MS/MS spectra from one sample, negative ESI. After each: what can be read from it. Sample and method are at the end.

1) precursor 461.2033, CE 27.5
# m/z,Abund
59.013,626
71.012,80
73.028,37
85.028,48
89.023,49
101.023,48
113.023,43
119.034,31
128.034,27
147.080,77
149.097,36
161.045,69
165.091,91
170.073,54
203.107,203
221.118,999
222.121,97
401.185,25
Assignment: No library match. Formula candidates: C22H29N4O7- 0.32.

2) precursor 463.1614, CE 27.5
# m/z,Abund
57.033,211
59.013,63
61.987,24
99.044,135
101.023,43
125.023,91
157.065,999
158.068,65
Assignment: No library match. Formula candidates: C24H23N4O6- 0.49.

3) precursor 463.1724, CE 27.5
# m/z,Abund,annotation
58.005,194,
59.013,210,
71.013,77,
146.060,174,
148.076,105,
204.066,163,
237.064,59,
271.145,152,C16H19N2O2- (C6H8O7 lost)
283.108,137,C16H15N2O3- (C6H12O6 lost)
299.140,68,C17H19N2O3- (C5H8O6 lost)
329.151,254,C18H21N2O4- (C4H6O5 lost)
343.130,79,C18H19N2O5- (C4H8O4 lost)
355.131,59,C19H19N2O5- (C3H8O4 lost)
373.141,999,C19H21N2O6- (C3H6O3 lost)
374.144,154,
385.141,120,C20H21N2O6- (C2H6O3 lost)
403.151,107,C20H23N2O7- (C2H4O2 lost)
463.173,389,C22H27N2O9- precursor
Assignment: Best ion formula, uncertain: C22H27N2O9-. Estimated probability 0.59.

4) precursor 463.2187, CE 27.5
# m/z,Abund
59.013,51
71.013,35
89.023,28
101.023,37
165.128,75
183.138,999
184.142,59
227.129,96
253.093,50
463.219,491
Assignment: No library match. Formula candidates: C22H31N4O7- 0.11.

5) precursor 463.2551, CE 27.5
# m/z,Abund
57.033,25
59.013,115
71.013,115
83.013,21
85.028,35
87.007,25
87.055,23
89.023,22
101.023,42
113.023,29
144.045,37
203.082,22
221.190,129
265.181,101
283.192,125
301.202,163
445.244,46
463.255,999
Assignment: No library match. Formula candidates: C23H35N4O6- 0.21. Mass differences fit C6H12O6 to 283.192.

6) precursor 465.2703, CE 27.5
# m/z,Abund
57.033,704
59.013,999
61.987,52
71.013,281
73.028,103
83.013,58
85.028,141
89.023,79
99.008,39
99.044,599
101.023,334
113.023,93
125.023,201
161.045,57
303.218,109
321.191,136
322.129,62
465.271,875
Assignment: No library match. Formula candidates: C23H37N4O6- 0.19. Mass differences fit C6H10O5 to 303.218.

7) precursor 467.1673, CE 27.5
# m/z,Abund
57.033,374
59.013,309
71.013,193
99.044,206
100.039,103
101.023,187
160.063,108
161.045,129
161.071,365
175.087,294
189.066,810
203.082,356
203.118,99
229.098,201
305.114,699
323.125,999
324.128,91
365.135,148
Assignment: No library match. Formula candidates: C22H23N6O6- 0.13. Mass differences fit C6H10O5 to 305.114. Fragments with one fitting formula: 160.063 C7H6N5-.

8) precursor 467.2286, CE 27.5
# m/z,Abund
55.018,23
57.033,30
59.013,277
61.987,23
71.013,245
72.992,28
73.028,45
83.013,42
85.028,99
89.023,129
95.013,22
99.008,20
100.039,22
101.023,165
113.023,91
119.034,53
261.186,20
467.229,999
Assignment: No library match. Formula candidates: C25H31N4O5- 0.13.

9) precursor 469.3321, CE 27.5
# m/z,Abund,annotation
59.012,7,
61.987,7,
78.958,6,
83.061,5,
152.995,20,
227.032,5,
241.217,89,C15H29O2-
242.220,10,
405.942,5,
469.332,999,C30H45O4- precursor
Assignment: Best ion formula, uncertain: C30H45O4-. Estimated probability 0.87.

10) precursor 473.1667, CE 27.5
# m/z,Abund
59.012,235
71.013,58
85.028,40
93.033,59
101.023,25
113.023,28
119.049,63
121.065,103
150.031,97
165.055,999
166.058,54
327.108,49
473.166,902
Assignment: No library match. Formula candidates: C22H25N4O8- 0.14. Fragments with one fitting formula: 150.031 C6H4N3O2-.

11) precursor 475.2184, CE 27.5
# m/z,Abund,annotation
57.033,66,
59.013,398,
71.012,155,
73.028,41,
85.028,58,
89.023,80,
99.044,41,
101.023,140,
113.023,61,
161.044,55,
177.128,102,C12H17O-
183.138,46,C11H19O2-
195.138,999,C12H19O2-
196.142,65,
227.127,35,
239.129,126,C13H19O4-
253.093,100,C9H17O8-
475.218,778,C22H35O11- precursor
Assignment: Best ion formula, uncertain: C22H35O11-. This spectrum alone may not be enough to confirm it. Estimated probability 0.71.

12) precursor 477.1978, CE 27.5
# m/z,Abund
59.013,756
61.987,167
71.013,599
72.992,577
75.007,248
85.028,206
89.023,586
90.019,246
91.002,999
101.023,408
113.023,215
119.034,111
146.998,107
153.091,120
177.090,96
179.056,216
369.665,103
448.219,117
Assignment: Composition C21H33O12-; not identified further.

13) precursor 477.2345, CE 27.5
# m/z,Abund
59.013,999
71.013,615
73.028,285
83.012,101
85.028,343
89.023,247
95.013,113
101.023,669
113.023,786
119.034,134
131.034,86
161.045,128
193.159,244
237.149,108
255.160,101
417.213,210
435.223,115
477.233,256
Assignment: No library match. Formula candidates: C23H33N4O7- 0.13.

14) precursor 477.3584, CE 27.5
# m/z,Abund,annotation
55.018,95,
95.049,35,
141.018,20,
431.352,28,
433.368,764,C28H49O3- (CO2 lost)
434.371,112,
477.359,999,C29H49O5- precursor
Assignment: Likely formula C29H50O5 ([M-H]-, ion C29H49O5-). Estimated probability 0.86.

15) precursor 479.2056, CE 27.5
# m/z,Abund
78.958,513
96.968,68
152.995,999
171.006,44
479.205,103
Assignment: Likely formula C21H37O10P ([M-H]-, ion C21H36O10P-).

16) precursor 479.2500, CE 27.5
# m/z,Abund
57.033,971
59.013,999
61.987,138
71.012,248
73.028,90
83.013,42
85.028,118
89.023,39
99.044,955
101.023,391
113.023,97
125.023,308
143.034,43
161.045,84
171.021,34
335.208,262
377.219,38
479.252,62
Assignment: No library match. Formula candidates: C23H35N4O7- 0.11.

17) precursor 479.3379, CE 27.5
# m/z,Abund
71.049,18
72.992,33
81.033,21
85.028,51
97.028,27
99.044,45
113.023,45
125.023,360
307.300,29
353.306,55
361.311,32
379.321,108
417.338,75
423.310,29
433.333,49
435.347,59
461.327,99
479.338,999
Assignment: Best ion formula, uncertain: C28H47O6-.

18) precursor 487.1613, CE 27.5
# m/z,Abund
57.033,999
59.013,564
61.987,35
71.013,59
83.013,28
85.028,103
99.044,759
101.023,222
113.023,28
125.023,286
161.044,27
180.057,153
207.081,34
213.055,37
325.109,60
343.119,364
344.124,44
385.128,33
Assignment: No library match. Formula candidates: C26H23N4O6- 0.17.

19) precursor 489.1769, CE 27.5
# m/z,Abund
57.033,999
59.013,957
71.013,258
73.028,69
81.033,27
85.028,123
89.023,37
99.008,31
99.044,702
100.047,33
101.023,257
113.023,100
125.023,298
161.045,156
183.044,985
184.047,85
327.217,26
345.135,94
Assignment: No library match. Formula candidates: C26H25N4O6- 0.15.

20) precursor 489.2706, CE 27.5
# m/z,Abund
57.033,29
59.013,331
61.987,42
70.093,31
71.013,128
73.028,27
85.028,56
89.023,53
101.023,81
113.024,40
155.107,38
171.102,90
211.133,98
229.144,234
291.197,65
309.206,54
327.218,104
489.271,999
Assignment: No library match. Formula candidates: C25H37N4O6- 0.25. Mass differences fit C6H10O5 to 327.218.

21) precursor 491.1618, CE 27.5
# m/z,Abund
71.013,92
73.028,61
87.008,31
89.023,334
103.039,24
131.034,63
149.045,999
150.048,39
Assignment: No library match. Formula candidates: C18H27N4O12- 0.14.

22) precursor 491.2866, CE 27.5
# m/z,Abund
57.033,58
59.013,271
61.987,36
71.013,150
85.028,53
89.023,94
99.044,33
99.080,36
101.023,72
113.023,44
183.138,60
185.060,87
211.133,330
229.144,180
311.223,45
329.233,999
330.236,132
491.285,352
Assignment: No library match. Formula candidates: C25H39N4O6- 0.16.

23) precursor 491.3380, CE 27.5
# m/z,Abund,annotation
59.012,84,
118.115,61,
122.036,62,
123.044,97,
137.023,65,
138.032,524,C7H6O3-•
151.039,116,
166.957,73,
288.738,64,
315.251,63,
357.662,62,
419.354,72,C27H47O3- (C2O3 lost)
429.337,103,C28H45O3- (CH2O3 lost)
447.348,560,C28H47O4- (CO2 lost)
448.351,89,
473.328,492,C29H45O5- (H2O lost)
474.329,124,
491.337,999,C29H47O6- precursor
Assignment: Best ion formula, uncertain: C29H47O6-. Estimated probability 0.66.

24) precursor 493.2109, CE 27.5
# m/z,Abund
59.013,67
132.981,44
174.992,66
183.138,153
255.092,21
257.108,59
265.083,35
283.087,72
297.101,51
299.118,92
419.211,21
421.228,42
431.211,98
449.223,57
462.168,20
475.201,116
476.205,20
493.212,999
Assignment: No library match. Formula: undetermined. Mass differences fit H2O to 475.201, CO2 to 449.223, C2H2O3 to 419.211.

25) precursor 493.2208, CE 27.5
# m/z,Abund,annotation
78.958,99,
110.984,80,
122.036,26,
167.011,24,
167.143,39,
185.021,69,
193.159,23,
207.175,30,
249.186,283,C16H25O2-
250.190,28,
275.165,194,C17H23O3-
281.212,42,C17H29O3-
293.176,646,C17H25O4-
294.180,54,
307.190,23,
325.202,999,C18H29O5- (C4H9O5P lost)
326.206,125,
493.221,212,C22H38O10P- precursor
Assignment: Best ion formula, uncertain: C22H38O10P-. Estimated probability 0.68.

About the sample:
Species named by the depositors: Polygonatum cyrtonema
MS platform: Q Exactive
Dataset: Reference metabolome of Polygonatum cyrtonema, several tissues, redundant spectra removed
